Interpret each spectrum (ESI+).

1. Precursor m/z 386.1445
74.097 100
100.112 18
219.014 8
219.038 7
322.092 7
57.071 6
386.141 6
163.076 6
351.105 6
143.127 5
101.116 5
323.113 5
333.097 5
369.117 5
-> Ion formula probably C17H24NO9+. Another ion of the same compound would help confirm this. (p = 0.83). Eluted at 143 s.
Peak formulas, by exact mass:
- 323.113 C16H19O7+
- 219.014 C7H7O8+
- 163.076 C10H11O2+
- 100.112 C6H14N+
- 74.097 C4H12N+
- 57.071 C4H9+

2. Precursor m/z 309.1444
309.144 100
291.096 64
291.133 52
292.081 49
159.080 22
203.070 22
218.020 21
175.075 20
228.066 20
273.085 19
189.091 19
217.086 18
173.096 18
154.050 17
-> The ion is C15H21N2O5+. A better scan would help confirm this. (p = 0.95). Eluted at 144 s.
Peak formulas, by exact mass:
- 309.144 C15H21N2O5+ precursor
- 228.066 C13H10NO3+
- 217.086 C13H13O3+
- 189.091 C12H13O2+
- 173.096 C12H13O+
- 159.080 C11H11O+
- 154.050 C7H8NO3+

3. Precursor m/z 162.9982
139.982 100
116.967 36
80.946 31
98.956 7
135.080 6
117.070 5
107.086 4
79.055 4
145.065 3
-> Reads as inorganic or metal-containing ion. A better scan would help confirm this. (p = 0.78). Eluted at 146 s.

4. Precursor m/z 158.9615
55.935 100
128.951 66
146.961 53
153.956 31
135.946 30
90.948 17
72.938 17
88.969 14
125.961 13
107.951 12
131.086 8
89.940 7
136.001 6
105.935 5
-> Reads as inorganic or metal-containing ion. (p = 0.80). Eluted at 146 s.

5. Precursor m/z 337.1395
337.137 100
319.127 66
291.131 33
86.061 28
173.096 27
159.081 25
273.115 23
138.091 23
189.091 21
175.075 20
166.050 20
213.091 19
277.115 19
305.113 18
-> By mass alone: 166.050 C8H8NO3+, 159.081 C11H11O+, 138.091 C8H12NO+, 86.061 C4H8NO+. Eluted at 146 s.

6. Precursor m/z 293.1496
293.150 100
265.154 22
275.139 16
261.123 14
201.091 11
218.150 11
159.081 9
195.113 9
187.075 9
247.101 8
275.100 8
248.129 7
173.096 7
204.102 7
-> Ion formula probably C15H21N2O4+. (p = 0.79). Eluted at 147 s.
Peak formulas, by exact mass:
- 293.150 C15H21N2O4+ precursor
- 248.129 C14H18NO3+
- 204.102 C12H14NO2+
- 201.091 C13H13O2+
- 195.113 C10H15N2O2+
- 187.075 C12H11O2+
- 173.096 C12H13O+
- 159.081 C11H11O+

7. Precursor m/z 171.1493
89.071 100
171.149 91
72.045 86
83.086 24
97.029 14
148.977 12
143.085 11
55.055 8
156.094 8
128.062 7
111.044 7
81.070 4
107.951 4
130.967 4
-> Likely formula C9H18N2O ([M+H]+, ion C9H19N2O+). (p = 0.87). Eluted at 152 s.
Chance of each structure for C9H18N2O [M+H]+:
- 3-Cyclohexyl-1,1-dimethylurea, CN(C)C(=O)NC1CCCCC1 0.13
- other 0.87
Peak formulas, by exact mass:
- 171.149 C9H19N2O+ precursor
- 89.071 C3H9N2O+
- 83.086 C6H11+
- 81.070 C6H9+
- 72.045 C3H6NO+
- 55.055 C4H7+

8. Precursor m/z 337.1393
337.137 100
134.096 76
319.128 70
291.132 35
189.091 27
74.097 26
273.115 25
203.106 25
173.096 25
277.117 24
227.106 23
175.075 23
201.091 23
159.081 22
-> By mass alone: 173.096 C12H13O+, 159.081 C11H11O+, 134.096 C9H12N+, 74.097 C4H12N+. Eluted at 152 s.

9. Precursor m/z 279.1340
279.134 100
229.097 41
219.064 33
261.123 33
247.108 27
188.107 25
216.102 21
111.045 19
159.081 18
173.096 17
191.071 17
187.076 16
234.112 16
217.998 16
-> Ion formula probably C14H19N2O4+. A better scan would help confirm this. (p = 0.81). Eluted at 154 s.
Chance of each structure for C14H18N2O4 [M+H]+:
- Moskene, Cc1c([N+](=O)[O-])cc2c(c1[N+](=O)[O-])C(C)(C)CC2(C)C 0.27
- other 0.73
Peak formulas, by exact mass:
- 279.134 C14H19N2O4+ precursor
- 247.108 C13H15N2O3+
- 234.112 C13H16NO3+
- 216.102 C13H14NO2+
- 191.071 C11H11O3+
- 188.107 C12H14NO+
- 187.076 C12H11O2+
- 173.096 C12H13O+
- 159.081 C11H11O+
- 111.045 C6H7O2+

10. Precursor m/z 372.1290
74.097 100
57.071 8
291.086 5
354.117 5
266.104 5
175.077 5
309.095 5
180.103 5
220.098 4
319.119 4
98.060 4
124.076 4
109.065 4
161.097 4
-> Likely formula C16H21NO9 ([M+H]+, ion C16H22NO9+). A better scan would help confirm this. (p = 0.86). Eluted at 155 s.
Peak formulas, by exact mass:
- 266.104 C13H16NO5+
- 220.098 C12H14NO3+
- 180.103 C10H14NO2+
- 175.077 C11H11O2+
- 161.097 C11H13O+
- 124.076 C7H10NO+
- 109.065 C7H9O+
- 98.060 C5H8NO+
- 74.097 C4H12N+
- 57.071 C4H9+

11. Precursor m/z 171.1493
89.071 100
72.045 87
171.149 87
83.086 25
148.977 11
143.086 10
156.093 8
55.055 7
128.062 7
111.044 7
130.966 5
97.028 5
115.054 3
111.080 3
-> [M+H]+ of C9H18N2O; best candidate, uncertain: 3-Cyclohexyl-1,1-dimethylurea, CN(C)C(=O)NC1CCCCC1. (p = 0.54). Eluted at 157 s.
Chance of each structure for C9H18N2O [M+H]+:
- 3-Cyclohexyl-1,1-dimethylurea, CN(C)C(=O)NC1CCCCC1 0.54
- other 0.46
Peak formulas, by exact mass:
- 171.149 C9H19N2O+ precursor
- 89.071 C3H9N2O+
- 83.086 C6H11+
- 72.045 C3H6NO+
- 55.055 C4H7+

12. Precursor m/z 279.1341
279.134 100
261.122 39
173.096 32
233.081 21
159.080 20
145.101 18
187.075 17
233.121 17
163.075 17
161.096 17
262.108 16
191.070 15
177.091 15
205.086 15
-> Ion formula probably C14H19N2O4+. A better scan would help confirm this. (p = 0.81). Eluted at 161 s.
Chance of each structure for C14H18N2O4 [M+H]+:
- Moskene, Cc1c([N+](=O)[O-])cc2c(c1[N+](=O)[O-])C(C)(C)CC2(C)C 0.27
- other 0.73
Peak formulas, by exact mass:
- 279.134 C14H19N2O4+ precursor
- 262.108 C14H16NO4+
- 233.081 C13H13O4+
- 205.086 C12H13O3+
- 191.070 C11H11O3+
- 187.075 C12H11O2+
- 177.091 C11H13O2+
- 173.096 C12H13O+
- 163.075 C10H11O2+
- 161.096 C11H13O+
- 159.080 C11H11O+
- 145.101 C11H13+

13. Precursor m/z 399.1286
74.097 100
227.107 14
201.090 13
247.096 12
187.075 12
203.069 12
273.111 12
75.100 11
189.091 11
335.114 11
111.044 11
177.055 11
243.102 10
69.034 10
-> Likely formula C18H22O10 ([M+H]+, ion C18H23O10+). Eluted at 162 s.

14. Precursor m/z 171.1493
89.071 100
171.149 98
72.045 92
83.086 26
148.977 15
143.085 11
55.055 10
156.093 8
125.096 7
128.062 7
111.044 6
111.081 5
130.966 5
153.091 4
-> [M+H]+ of C9H18N2O; best candidate, uncertain: 3-Cyclohexyl-1,1-dimethylurea, CN(C)C(=O)NC1CCCCC1. (p = 0.63). Eluted at 164 s.
Chance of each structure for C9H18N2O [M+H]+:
- 3-Cyclohexyl-1,1-dimethylurea, CN(C)C(=O)NC1CCCCC1 0.63
- other 0.37
Peak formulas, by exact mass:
- 171.149 C9H19N2O+ precursor
- 125.096 C8H13O+
- 111.081 C7H11O+
- 89.071 C3H9N2O+
- 83.086 C6H11+
- 72.045 C3H6NO+
- 55.055 C4H7+

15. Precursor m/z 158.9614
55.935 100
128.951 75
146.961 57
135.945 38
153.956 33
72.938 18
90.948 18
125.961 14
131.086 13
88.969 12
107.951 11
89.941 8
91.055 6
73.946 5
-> Reads as inorganic or metal-containing ion. (p = 0.80). Eluted at 167 s.

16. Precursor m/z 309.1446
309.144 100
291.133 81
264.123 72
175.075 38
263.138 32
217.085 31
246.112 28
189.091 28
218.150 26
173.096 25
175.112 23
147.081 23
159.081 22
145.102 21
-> The ion is C15H21N2O5+. A better scan would help confirm this. (p = 0.97). Eluted at 169 s.
Peak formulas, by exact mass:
- 309.144 C15H21N2O5+ precursor
- 246.112 C14H16NO3+
- 189.091 C12H13O2+
- 175.112 C12H15O+
- 175.075 C11H11O2+
- 173.096 C12H13O+
- 159.081 C11H11O+
- 147.081 C10H11O+
- 145.102 C11H13+

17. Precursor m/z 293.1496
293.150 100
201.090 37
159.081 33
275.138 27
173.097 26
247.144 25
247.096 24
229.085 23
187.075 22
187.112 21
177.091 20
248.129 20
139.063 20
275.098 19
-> The ion is C15H21N2O4+. A better scan would help confirm this. (p = 0.93). Eluted at 169 s.
Peak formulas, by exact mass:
- 293.150 C15H21N2O4+ precursor
- 248.129 C14H18NO3+
- 187.112 C13H15O+
- 187.075 C12H11O2+
- 177.091 C11H13O2+
- 173.097 C12H13O+
- 159.081 C11H11O+
- 139.063 C7H9NO2+•

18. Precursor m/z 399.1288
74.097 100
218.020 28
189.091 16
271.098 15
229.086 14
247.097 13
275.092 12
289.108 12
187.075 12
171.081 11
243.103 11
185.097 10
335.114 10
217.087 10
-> Likely formula C18H22O10 ([M+H]+, ion C18H23O10+). (p = 0.91). Eluted at 171 s.
Peak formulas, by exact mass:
- 335.114 C17H19O7+
- 289.108 C16H17O5+
- 275.092 C15H15O5+
- 271.098 C16H15O4+
- 247.097 C14H15O4+
- 243.103 C15H15O3+
- 229.086 C14H13O3+
- 217.087 C13H13O3+
- 189.091 C12H13O2+
- 187.075 C12H11O2+
- 185.097 C13H13O+
- 171.081 C12H11O+

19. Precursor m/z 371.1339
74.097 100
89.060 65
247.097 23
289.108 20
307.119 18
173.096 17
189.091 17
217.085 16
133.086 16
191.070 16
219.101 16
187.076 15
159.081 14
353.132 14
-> Likely formula C17H22O9 ([M+H]+, ion C17H23O9+). (p = 0.79). Eluted at 174 s.
Peak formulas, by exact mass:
- 307.119 C16H19O6+
- 289.108 C16H17O5+
- 247.097 C14H15O4+
- 191.070 C11H11O3+
- 189.091 C12H13O2+
- 187.076 C12H11O2+
- 173.096 C12H13O+
- 159.081 C11H11O+
- 133.086 C6H13O3+
- 89.060 C4H9O2+

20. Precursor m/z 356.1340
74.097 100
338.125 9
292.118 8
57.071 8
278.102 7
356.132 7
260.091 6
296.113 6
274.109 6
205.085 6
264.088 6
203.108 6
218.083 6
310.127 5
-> Ion formula probably C16H22NO8+. (p = 0.84). Eluted at 175 s.
Peak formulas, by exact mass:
- 356.132 C16H22NO8+ precursor
- 338.125 C16H20NO7+
- 296.113 C14H18NO6+
- 292.118 C15H18NO5+
- 278.102 C14H16NO5+
- 274.109 C15H16NO4+
- 264.088 C13H14NO5+
- 203.108 C13H15O2+
- 74.097 C4H12N+
- 57.071 C4H9+

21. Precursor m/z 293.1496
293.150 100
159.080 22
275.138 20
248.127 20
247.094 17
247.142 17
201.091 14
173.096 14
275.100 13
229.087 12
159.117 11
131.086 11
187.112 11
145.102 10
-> The ion is C15H21N2O4+. A better scan would help confirm this. (p = 0.96). Eluted at 175 s.
Chance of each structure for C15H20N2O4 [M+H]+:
- Bripiodionen, CC(C)C1OC(=C2C(=O)C(CC(N)=O)N=C2O)C=CC1C 0.15
- Epiderstatin, CC1CC(C)C(O)=NC1=CC(=O)CC1CC(=O)N=C(O)C1 0.11
- CC1CC(C)C(O)=C(C(=N)CC2CC(=O)NC(=O)C2)C1=O 0.03
- other 0.71
Peak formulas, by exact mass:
- 293.150 C15H21N2O4+ precursor
- 229.087 C14H13O3+
- 201.091 C13H13O2+
- 187.112 C13H15O+
- 173.096 C12H13O+
- 159.117 C12H15+
- 159.080 C11H11O+
- 145.102 C11H13+
- 131.086 C10H11+

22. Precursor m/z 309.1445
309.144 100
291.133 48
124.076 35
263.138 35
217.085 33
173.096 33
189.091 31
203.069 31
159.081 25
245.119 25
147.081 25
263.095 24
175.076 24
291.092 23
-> Ion formula probably C15H21N2O5+. A better scan would help confirm this. (p = 0.82). Eluted at 176 s.
Peak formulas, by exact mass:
- 309.144 C15H21N2O5+ precursor
- 189.091 C12H13O2+
- 175.076 C11H11O2+
- 173.096 C12H13O+
- 159.081 C11H11O+
- 147.081 C10H11O+
- 124.076 C7H10NO+

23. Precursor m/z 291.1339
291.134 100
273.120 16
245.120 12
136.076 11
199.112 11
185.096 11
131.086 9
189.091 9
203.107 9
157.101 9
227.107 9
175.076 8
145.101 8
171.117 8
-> Ion formula probably C15H19N2O4+. (p = 0.60). Eluted at 176 s.
Peak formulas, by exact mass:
- 291.134 C15H19N2O4+ precursor
- 203.107 C13H15O2+
- 199.112 C14H15O+
- 189.091 C12H13O2+
- 185.096 C13H13O+
- 175.076 C11H11O2+
- 171.117 C13H15+
- 157.101 C12H13+
- 145.101 C11H13+
- 136.076 C8H10NO+
- 131.086 C10H11+

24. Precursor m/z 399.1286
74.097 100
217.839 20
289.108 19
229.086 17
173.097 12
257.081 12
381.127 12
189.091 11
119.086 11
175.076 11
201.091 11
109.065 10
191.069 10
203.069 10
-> Likely formula C18H22O10 ([M+H]+, ion C18H23O10+). Eluted at 177 s.

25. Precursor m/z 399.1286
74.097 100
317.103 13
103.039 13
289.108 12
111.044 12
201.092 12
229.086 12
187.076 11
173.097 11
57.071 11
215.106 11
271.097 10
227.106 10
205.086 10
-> Likely formula C18H22O10 ([M+H]+, ion C18H23O10+). Eluted at 182 s.

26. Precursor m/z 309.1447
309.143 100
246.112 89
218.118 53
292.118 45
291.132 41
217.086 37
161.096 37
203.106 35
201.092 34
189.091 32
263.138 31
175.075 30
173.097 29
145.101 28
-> By mass alone: 145.101 C11H13+. Eluted at 188 s.

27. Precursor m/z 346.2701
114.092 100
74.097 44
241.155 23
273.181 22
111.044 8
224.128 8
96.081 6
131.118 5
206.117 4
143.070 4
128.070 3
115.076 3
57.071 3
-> Ion formula probably C17H36N3O4+. Another ion of the same compound would help confirm this. (p = 0.75). Eluted at 190 s.
Peak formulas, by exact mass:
- 131.118 C6H15N2O+
- 114.092 C6H12NO+
- 111.044 C6H7O2+
- 96.081 C6H10N+
- 74.097 C4H12N+

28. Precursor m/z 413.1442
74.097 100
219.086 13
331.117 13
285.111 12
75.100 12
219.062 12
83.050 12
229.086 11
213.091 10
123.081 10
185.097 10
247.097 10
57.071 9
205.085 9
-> Ion formula probably C19H25O10+. Some main peaks are unassigned, so the spectrum may be mixed. Eluted at 190 s.

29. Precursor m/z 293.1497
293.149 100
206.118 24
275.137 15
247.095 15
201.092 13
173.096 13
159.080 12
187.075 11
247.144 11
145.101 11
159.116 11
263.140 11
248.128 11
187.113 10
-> Ion formula probably C15H21N2O4+. (p = 0.88). Eluted at 191 s.
Chance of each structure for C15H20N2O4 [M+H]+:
- Epiderstatin, CC1CC(C)C(O)=NC1=CC(=O)CC1CC(=O)N=C(O)C1 0.26
- Bripiodionen, CC(C)C1OC(=C2C(=O)C(CC(N)=O)N=C2O)C=CC1C 0.14
- CC1CC(C)C(O)=C(C(=N)CC2CC(=O)NC(=O)C2)C1=O 0.04
- other 0.56
Peak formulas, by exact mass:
- 293.149 C15H21N2O4+ precursor
- 263.140 C14H19N2O3+
- 248.128 C14H18NO3+
- 247.144 C14H19N2O2+
- 206.118 C12H16NO2+
- 201.092 C13H13O2+
- 187.113 C13H15O+
- 187.075 C12H11O2+
- 173.096 C12H13O+
- 159.116 C12H15+
- 159.080 C11H11O+
- 145.101 C11H13+

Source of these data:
Source given for the study: environmental samples
Mass spectrometer: Q Exactive HF
Preparation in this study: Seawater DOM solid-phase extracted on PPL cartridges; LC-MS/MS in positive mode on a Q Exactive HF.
Setting: ocean cast 43
Extract: PPL solid-phase extraction
Material: seawater dissolved organic matter
Method: LC-MS/MS positive mode, Q Exactive HF
Title: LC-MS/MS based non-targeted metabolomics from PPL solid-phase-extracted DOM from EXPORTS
